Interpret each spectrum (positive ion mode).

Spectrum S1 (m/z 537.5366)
Tall: 282.278 [C18H36NO+]
Medium: 281.295 [C18H37N2+]	283.282	299.305 [C18H39N2O+]
Short: 300.308
Assignment: Tentatively N-[2-(hexadecanoylamino)ethyl]hexadecanamide, CCCCCCCCCCCCCCCC(=O)NCCNC(=O)CCCCCCCCCCCCCCC or a related isomer (C34H68N2O2, [M+H]+). Class: Fatty Acyls. (p = 0.68). Observed at 12.0 min.
Chance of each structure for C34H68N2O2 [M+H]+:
  N-[2-(hexadecanoylamino)ethyl]hexadecanamide, CCCCCCCCCCCCCCCC(=O)NCCNC(=O)CCCCCCCCCCCCCCC: 68%
  none of these: 32%

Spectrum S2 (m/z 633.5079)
Tall: 633.508 [C34H69N2O8+ precursor]
Short: 121.099 [C9H13+]	321.236	339.295 [C20H39N2O2+]	377.271	631.441
Assignment: Likely the lipid HexCer 28:1;O2 (C34H65NO8, [M+NH4]+). This scan alone may not settle the call. (p = 0.74). Observed at 11.5 min.

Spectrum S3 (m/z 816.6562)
Tall: 280.262 [C18H34NO+]	636.593 [C40H78NO4+ (loss of C6H12O6)]	637.597	654.603 [C40H80NO5+ (loss of C6H10O5)]
Medium: 262.252 [C18H32N+]	298.273 [C18H36NO2+]	356.356	618.581 [C40H76NO3+ (loss of C6H14O7)]	638.601	655.607
Assignment: A weak lead: HexCer 40:1;O4, C46H89NO10, [M+H]+. This scan alone may not settle the call. (p = 0.62). Observed at 11.4 min.

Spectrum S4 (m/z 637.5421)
Tall: 263.236 [C18H31O+]	634.511	635.511
Medium: 283.262 [C18H35O2+]	337.274 [C21H37O3+]	339.289 [C21H39O3+]	340.297	355.288	619.528 [C39H71O5+ (loss of H2O)]	637.537 [C39H73O6+ precursor]
Assignment: Tentative composition C39H73O6+. (p = 0.57). Observed at 11.5 min.

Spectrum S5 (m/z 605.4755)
Tall: 605.477 [C35H66NaO6+ precursor]
Medium: 327.252	523.472
Short: 239.239	328.255	349.235 [C19H34NaO4+]	355.280	377.264 [C21H38NaO4+]	524.474	545.458 [C35H61O4+ (loss of H5NaO2)]
Assignment: Tentative composition C35H66NaO6+. Observed at 12.5 min.

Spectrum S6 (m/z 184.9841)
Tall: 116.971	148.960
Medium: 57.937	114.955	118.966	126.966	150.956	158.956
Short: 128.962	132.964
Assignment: Likely inorganic or metal-containing ion. (p = 0.80). Observed at 13.2 min.

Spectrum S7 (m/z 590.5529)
Tall: 308.294 [C20H38NO+]
Medium: 309.298	326.302 [C20H40NO2+]
Short: 327.305	587.550	588.557
Assignment: Tentatively 2-[(9Z)-octadecenoylamino]ethyl (9Z)-octadecenoate, CCCCCCCCC=CCCCCCCCC(=O)NCCOC(=O)CCCCCCCC=CCCCCCCCC or a related isomer (C38H71NO3, [M+H]+). (p = 0.61). Observed at 12.5 min.
Chance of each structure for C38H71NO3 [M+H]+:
  2-[(9Z)-octadecenoylamino]ethyl (9Z)-octadecenoate, CCCCCCCCC=CCCCCCCCC(=O)NCCOC(=O)CCCCCCCC=CCCCCCCCC: 61%
  none of these: 39%

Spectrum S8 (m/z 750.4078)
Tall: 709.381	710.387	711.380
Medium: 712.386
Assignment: Ranked ion formulas (unconfirmed): C39H60NO13+, score 0.08. Observed at 13.1 min.

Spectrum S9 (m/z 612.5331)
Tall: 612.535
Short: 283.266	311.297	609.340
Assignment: The ion is C38H71NNaO3+. This ion alone may not settle the call. Observed at 12.5 min.

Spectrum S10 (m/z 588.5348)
Tall: 306.278 [C20H36NO+]	308.294 [C20H38NO+]
Medium: 307.282	309.296	324.289 [C20H38NO2+]	326.305 [C20H40NO2+]
Short: 310.309 [C20H40NO+]	327.305
Assignment: Ion C38H70NO3+, likely [M+H]+ of C38H69NO3; structure open. (p = 0.84). Observed at 11.9 min.
Chance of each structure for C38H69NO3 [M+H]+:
  CCCCCC=CCC=CCCCCCCCC(=O)NCCOC(=O)CCCCCCCC=CCCCCCCCC (in silico): 14%
  none of these: 86%

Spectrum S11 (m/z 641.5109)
Tall: 641.513 [C41H69O5+ precursor]
Medium: 283.261 [C18H35O2+]	639.534
Short: 311.295 [C20H39O2+]	337.275 [C21H37O3+]	339.285 [C21H39O3+]	341.298	359.259 [C23H35O3+]	638.608	639.398
Assignment: Tentative composition C41H69O5+. (p = 0.58). Observed at 12.1 min.

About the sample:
Source given for the study: food metagenome
MS platform: maXis
Method: dilution 1x
Material: husk of betel nut
Data set: GFOP - subsets - Qemistree
Keywords: food, global foodomics
MassIVE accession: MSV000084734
